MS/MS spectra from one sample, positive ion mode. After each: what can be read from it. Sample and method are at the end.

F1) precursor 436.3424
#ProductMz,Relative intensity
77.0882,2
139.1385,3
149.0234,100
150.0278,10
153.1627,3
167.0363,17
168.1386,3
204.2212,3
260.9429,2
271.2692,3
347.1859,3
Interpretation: Likely formula C26H42O4 ([M+NH4]+, ion C26H46NO4+). Observed at 185 s.
Structure candidates for C26H42O4 [M+NH4]+, most likely first: Dinonyl phthalate, CCCCCCCCCOC(=O)c1ccccc1C(=O)OCCCCCCCCC (10%); dinonan-2-yl benzene-1,3-dicarboxylate, CCCCCCCC(C)OC(=O)c1cccc(C(=O)OC(C)CCCCCCC)c1 (3%); Di(2,6-dimethyl-4-heptyl) phthalate, CC(C)CC(CC(C)C)OC(=O)c1ccccc1C(=O)OC(CC(C)C)CC(C)C (3%); something else (84%)
Peak formulas, by exact mass: m/z 149.0234 C8H5O3+

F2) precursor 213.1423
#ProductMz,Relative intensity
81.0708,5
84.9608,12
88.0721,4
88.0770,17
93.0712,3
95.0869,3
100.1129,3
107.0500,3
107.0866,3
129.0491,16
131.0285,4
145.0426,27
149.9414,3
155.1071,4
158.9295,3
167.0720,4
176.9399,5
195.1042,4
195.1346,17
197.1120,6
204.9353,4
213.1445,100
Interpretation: Fragments with one fitting formula: 100.1129 C6H14N+. Observed at 187 s.

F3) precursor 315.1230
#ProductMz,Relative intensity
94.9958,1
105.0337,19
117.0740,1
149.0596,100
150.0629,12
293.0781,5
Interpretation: [M+H]+ of C18H18O5; probably Diethylene glycol dibenzoate, O=C(OCCOCCOC(=O)c1ccccc1)c1ccccc1 or a near isomer. Observed at 188 s.
Structure candidates for C18H18O5 [M+H]+, most likely first: Diethylene glycol dibenzoate, O=C(OCCOCCOC(=O)c1ccccc1)c1ccccc1 (42%); something else (58%)
Peak formulas, by exact mass: m/z 105.0337 C7H5O+; m/z 149.0596 C9H9O2+ loss of C9H10O3

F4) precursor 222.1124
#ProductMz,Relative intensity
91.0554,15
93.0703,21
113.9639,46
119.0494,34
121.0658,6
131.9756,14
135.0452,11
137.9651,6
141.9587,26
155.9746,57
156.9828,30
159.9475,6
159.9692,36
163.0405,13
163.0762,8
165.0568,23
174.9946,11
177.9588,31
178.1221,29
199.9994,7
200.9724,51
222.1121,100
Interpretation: The ion is C12H16NO3+. A better scan would help confirm this. Some main peaks are unassigned, so the spectrum may be mixed. Observed at 192 s.

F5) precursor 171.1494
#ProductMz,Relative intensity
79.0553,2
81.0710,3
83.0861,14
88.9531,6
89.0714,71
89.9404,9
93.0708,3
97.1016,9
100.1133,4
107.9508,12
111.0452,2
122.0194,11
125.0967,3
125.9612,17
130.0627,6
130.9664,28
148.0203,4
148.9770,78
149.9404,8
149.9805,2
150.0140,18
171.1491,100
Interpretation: Ion formula probably C9H19N2O+. Observed at 193 s.

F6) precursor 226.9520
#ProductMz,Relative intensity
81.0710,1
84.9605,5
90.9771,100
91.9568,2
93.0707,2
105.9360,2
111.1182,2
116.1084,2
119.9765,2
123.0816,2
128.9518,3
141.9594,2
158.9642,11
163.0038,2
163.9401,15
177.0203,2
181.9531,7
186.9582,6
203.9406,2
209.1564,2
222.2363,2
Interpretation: Reads as inorganic or metal-containing ion. Observed at 193 s.

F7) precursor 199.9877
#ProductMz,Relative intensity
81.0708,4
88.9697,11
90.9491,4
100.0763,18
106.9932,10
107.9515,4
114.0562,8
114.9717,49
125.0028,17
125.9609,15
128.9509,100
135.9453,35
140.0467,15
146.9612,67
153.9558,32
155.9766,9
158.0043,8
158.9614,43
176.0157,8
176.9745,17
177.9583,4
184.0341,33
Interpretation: Reads as inorganic or metal-containing ion. Observed at 195 s.

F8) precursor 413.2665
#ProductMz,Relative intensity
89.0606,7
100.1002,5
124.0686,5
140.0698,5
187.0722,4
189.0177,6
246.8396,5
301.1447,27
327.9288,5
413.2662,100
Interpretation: Ion formula probably C24H38NaO4+. Observed at 204 s.

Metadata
Listed for the study as a whole: Homo sapiens, environmental samples
Acquired on: Orbitrap (Q-Exactive)
Preparation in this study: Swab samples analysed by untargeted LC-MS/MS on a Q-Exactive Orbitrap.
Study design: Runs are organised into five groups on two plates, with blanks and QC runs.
Material: swab
MassIVE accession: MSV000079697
